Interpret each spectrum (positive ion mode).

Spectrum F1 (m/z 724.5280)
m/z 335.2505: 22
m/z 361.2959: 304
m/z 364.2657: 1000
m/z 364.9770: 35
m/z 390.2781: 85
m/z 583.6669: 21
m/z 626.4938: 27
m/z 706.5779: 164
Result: Ion formula C41H75NO7P+; adduct and structure open. A better scan would help confirm this. Observed at 53.1 min.

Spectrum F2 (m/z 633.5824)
m/z 95.0856: 476 (C7H11+)
m/z 97.1013: 318 (C7H13+)
m/z 109.1012: 354 (C8H13+)
m/z 111.1168: 133 (C8H15+)
m/z 121.1011: 121 (C9H13+)
m/z 123.1167: 194 (C9H15+)
m/z 135.1168: 117 (C10H15+)
m/z 137.1326: 100 (C10H17+)
m/z 293.2835: 209 (C20H37O+)
m/z 633.5807: 1000 (C41H77O4+ precursor)
Result: Ion formula probably C41H77O4+. Observed at 53.2 min.

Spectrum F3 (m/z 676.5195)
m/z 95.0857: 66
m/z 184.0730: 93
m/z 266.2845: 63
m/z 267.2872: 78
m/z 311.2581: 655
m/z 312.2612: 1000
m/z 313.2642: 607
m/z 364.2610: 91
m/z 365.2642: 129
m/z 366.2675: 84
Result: Low-mass fragments fit 95.0857 C7H11+. No formula scored well. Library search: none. Observed at 53.4 min.

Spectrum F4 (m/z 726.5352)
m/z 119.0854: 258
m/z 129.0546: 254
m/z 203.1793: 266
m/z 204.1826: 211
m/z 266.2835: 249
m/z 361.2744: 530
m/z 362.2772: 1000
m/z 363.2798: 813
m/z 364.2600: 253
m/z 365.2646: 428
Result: Ion formula probably C41H75NO7P+. What was isolated is the M+2 isotope of that ion. Observed at 53.5 min.

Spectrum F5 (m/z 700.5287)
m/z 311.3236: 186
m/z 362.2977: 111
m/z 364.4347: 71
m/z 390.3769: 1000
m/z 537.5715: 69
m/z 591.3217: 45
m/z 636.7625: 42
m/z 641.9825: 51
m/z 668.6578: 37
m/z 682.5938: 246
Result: Ion formula probably C39H75NO7P+. A better scan would help confirm this. Observed at 53.6 min.

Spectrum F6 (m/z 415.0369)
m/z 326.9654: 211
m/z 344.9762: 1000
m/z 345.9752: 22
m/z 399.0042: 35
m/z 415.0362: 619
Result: Likely inorganic or metal-containing ion. Observed at 53.6 min.

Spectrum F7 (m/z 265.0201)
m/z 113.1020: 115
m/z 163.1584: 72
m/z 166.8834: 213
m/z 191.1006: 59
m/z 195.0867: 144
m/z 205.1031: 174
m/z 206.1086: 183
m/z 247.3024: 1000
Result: Likely inorganic or metal-containing ion. A better scan would help confirm this. Observed at 53.6 min.

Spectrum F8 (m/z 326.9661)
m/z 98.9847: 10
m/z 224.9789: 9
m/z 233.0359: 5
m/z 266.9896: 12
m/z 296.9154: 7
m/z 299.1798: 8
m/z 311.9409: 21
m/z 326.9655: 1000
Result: Likely inorganic or metal-containing ion. Observed at 53.6 min.

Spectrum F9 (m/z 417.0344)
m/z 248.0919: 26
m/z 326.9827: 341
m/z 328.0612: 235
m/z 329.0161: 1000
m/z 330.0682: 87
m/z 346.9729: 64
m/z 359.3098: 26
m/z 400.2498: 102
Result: Likely inorganic or metal-containing ion. A better scan would help confirm this. Observed at 53.7 min.

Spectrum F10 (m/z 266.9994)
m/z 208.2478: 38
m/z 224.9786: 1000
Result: Likely inorganic or metal-containing ion. A better scan would help confirm this. Observed at 53.7 min.

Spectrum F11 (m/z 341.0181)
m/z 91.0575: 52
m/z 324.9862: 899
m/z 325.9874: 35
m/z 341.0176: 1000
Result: Likely inorganic or metal-containing ion. Observed at 53.7 min.

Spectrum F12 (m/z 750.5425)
m/z 361.3087: 218 (C24H41O2+)
m/z 364.2735: 777
m/z 387.3032: 348
m/z 390.2957: 1000
m/z 609.5626: 331 (C42H73O2+)
m/z 732.5724: 218
Result: Ion formula C43H77NO7P+; adduct and structure open. Class: Glycerophospholipids. Observed at 53.8 min.

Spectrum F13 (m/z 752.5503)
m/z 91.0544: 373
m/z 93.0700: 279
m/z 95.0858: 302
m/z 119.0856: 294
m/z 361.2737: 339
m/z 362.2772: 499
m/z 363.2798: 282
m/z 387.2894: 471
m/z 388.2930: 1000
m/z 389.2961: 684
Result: Ion formula probably C43H77NO7P+. What was isolated is the M+2 isotope of that ion. Observed at 54.0 min.

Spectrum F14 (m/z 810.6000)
m/z 184.0315: 1000
m/z 527.6681: 125
m/z 528.3818: 57 (C29H55NO5P+)
m/z 544.6437: 48
m/z 625.4489: 57
m/z 627.8813: 84
m/z 665.7329: 80
m/z 699.8052: 51
m/z 707.6462: 67
m/z 713.5334: 51
Result: Tentatively the lipid PC 38:4 (C46H84NO8P, [M+H]+). Observed at 54.0 min.

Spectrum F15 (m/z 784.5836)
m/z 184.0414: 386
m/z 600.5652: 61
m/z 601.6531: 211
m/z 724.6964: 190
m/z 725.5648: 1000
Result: Ion formula probably C44H83NO8P+. Observed at 54.0 min.

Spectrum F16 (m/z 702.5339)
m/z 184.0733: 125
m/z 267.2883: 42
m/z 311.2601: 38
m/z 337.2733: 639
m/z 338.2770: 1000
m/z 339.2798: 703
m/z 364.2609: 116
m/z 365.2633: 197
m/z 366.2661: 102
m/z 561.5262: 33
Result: Ion formula probably C39H75NO7P+. What was isolated is the M+2 isotope of that ion. Observed at 54.2 min.

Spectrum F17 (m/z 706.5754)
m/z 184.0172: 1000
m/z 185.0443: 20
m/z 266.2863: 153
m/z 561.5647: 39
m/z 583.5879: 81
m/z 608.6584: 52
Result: Ion formula probably C39H81NO7P+. A better scan would help confirm this. Observed at 54.3 min.

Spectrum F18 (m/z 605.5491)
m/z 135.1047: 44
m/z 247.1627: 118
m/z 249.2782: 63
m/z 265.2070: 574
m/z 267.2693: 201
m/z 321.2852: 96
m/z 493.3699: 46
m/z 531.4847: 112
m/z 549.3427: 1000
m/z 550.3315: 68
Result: Ion formula C39H73O4+; adduct and structure open. A better scan would help confirm this. Observed at 54.4 min.

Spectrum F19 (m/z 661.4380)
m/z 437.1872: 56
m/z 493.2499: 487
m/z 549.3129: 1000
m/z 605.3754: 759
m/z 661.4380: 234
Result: Mass differences fit C4H8 to 605.3754. Candidate ion formulas, none certain: C42H62O4P+ 0.59. Top candidate: [M+H]+ of C42H61O4P. Assuming C42H62O4P+: assigned ions: 605.3754 C38H54O4P+, 549.3129 C34H46O4P+, 493.2499 C30H38O4P+, 437.1872 C26H30O4P+. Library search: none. Observed at 54.6 min.

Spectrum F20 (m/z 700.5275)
m/z 337.2491: 262 (C17H38O4P+)
m/z 364.2498: 1000 (C21H34NO4+)
m/z 365.1182: 25
m/z 390.3259: 41
m/z 682.5914: 123
Result: Tentatively the lipid PE 34:1 (C39H76NO8P, [M+H-H2O]+). Observed at 54.6 min.

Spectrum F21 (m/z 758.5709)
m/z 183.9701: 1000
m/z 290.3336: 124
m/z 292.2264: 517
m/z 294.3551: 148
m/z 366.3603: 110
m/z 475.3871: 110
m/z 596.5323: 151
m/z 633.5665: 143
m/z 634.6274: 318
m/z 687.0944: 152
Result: Ion formula C42H81NO8P+; adduct and structure open. A better scan would help confirm this. Observed at 54.7 min.

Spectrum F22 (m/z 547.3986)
m/z 193.0127: 215 (C9H5O5+)
m/z 262.2527: 228
m/z 263.2561: 157
m/z 264.2685: 43
m/z 265.2715: 29
m/z 280.2630: 41
m/z 281.2655: 22
m/z 305.1380: 1000 (C17H21O5+)
Result: [M+H]+ of C33H54O6; a weak lead is trioctyl benzene-1,2,4-tricarboxylate, CCCCCCCCOC(=O)c1ccc(C(=O)OCCCCCCCC)c(C(=O)OCCCCCCCC)c1 or something close to it. Class: Benzene and substituted derivatives. Observed at 54.8 min.
Chance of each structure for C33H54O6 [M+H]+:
trioctyl benzene-1,2,4-tricarboxylate, CCCCCCCCOC(=O)c1ccc(C(=O)OCCCCCCCC)c(C(=O)OCCCCCCCC)c1: 18%
Tris(2-ethylhexyl)trimellitate, CCCCC(CC)COC(=O)c1ccc(C(=O)OCC(CC)CCCC)c(C(=O)OCC(CC)CCCC)c1: 13%
tris(6-methylheptyl) benzene-1,2,4-tricarboxylate, CC(C)CCCCCOC(=O)c1ccc(C(=O)OCCCCCC(C)C)c(C(=O)OCCCCCC(C)C)c1: 5%
not listed: 64%

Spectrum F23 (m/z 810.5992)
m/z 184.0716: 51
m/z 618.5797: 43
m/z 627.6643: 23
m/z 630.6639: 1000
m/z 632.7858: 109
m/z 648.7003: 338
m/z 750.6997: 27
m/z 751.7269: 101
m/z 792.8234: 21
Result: Ion formula C46H85NO8P+; adduct and structure open. A better scan would help confirm this. Much of the strong signal is not assigned to this ion. Observed at 55.0 min.

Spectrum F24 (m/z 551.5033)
m/z 95.0857: 1000 (C7H11+)
m/z 97.1013: 320 (C7H13+)
m/z 109.1013: 619 (C8H13+)
m/z 111.1169: 106 (C8H15+)
m/z 123.1169: 402 (C9H15+)
m/z 137.1325: 153 (C10H17+)
m/z 239.2365: 285 (C16H31O+)
m/z 266.2837: 102
m/z 284.2949: 466
m/z 551.5073: 817 (C35H67O4+ precursor)
Result: Ion formula C35H67O4+; adduct and structure open. Class: Glycerolipids. A better scan would help confirm this. Observed at 55.3 min.

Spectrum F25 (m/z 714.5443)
m/z 95.0856: 262 (C7H11+)
m/z 97.1013: 127 (C7H13+)
m/z 109.1013: 158 (C8H13+)
m/z 121.1012: 164 (C9H13+)
m/z 135.1169: 173 (C10H15+)
m/z 292.2996: 169 (C20H38N+)
m/z 325.2736: 1000 (C20H37O3+)
m/z 337.2737: 441 (C21H37O3+)
m/z 339.2891: 414 (C21H39O3+)
m/z 390.2769: 136 (C20H41NO4P+)
Result: C40H77NO7P+; most likely C40H76NO7P as [M+H]+. No structure assigned. Class: Glycerophospholipids. Observed at 55.3 min.

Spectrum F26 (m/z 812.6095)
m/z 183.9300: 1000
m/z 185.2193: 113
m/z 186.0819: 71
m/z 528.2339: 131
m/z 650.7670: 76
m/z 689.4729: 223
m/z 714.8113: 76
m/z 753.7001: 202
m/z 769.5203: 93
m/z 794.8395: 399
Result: Ion formula probably C46H85NO8P+. What was isolated is the M+2 isotope of that ion. Observed at 55.4 min.

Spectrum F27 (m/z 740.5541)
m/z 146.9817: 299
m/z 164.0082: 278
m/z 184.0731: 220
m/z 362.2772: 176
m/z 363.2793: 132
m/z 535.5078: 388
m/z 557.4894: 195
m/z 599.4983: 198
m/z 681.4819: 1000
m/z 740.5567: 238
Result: Mass differences fit C3H9N to 681.4819. Candidate ion formulas, none certain: C40H80NNaO7P+ 0.28. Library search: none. Observed at 55.6 min.

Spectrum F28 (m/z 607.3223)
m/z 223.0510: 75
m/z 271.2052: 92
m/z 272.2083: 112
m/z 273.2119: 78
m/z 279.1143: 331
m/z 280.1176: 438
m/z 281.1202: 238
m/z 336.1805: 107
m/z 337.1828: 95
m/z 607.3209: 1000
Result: Ion formula probably C33H51O6P2+. What was isolated is the M+2 isotope of that ion. Observed at 55.7 min.

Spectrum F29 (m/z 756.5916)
m/z 184.0309: 744
m/z 502.4103: 107
m/z 573.5977: 65 (C40H77O+)
m/z 631.5933: 90
m/z 632.5446: 109
m/z 633.6094: 1000
m/z 669.3689: 180
m/z 696.7457: 167
m/z 697.6931: 325
m/z 741.3062: 69
Result: Probably PE 38:1, C43H84NO8P, as [M+H-H2O]+. A better scan would help confirm this. Observed at 55.8 min.

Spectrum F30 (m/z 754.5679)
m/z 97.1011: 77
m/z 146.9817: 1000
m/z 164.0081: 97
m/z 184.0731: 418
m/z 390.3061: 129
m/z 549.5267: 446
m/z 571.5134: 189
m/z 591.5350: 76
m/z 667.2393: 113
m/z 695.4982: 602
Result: Low-mass fragments fit 97.1011 C7H13+. No formula scored well. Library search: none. Observed at 55.9 min.

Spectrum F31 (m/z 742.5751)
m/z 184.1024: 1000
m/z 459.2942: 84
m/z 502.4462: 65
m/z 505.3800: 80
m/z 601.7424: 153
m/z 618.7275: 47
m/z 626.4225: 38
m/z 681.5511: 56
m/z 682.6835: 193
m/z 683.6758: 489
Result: Ion formula probably C42H81NO7P+. A better scan would help confirm this. Observed at 55.9 min.

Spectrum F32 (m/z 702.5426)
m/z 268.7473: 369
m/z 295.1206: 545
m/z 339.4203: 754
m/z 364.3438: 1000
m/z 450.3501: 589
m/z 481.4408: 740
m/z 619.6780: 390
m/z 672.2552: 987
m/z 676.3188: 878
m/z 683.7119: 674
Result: Ion formula probably C39H77NO7P+. A better scan would help confirm this. Observed at 55.9 min.

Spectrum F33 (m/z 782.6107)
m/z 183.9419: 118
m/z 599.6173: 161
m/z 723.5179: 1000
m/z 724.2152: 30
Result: Ion formula probably C45H85NO7P+. A better scan would help confirm this. Observed at 56.0 min.

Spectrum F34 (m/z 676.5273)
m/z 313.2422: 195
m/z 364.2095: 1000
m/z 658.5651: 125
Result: Ion formula probably C37H75NO7P+. A better scan would help confirm this. Observed at 56.0 min.

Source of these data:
Sample origin: Homo sapiens
Instrument: LTQ Orbitrap Velos
Study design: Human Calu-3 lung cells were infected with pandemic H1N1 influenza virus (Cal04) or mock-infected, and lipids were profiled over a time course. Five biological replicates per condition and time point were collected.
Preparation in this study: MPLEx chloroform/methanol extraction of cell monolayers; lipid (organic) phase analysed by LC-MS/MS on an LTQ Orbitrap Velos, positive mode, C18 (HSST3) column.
Treatment: pandemic H1N1 influenza virus (Cal04)
Material: cultured lung cells, lipid extract
Strain: Calu-3
Extract: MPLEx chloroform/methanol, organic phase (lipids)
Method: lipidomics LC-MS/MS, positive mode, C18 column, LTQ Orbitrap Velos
Time: 48 h
Study: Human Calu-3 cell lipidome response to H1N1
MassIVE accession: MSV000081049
